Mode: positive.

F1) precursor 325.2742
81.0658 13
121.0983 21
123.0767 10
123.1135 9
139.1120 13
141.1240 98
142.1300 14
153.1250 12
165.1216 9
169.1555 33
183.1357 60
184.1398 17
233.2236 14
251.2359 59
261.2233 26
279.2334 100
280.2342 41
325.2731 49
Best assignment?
Tentatively the lipid FA 18:2;O ethyl ester (C20H36O3, [M+H]+). Eluted at 324 s.

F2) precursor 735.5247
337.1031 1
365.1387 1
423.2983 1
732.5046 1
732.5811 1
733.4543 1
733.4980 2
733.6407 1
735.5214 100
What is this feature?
Tentative composition C37H76NaO12+. Another ion of the same compound would help confirm this. Eluted at 326 s.

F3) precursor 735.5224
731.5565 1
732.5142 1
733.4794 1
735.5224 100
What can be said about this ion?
Tentative composition C37H76NaO12+. Another ion of the same compound would help confirm this. Eluted at 326 s.

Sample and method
Species: Homo sapiens
Acquired on: maXis
Material: skin
Clinical group: healthy
Study: DrugMetabolism
Accession: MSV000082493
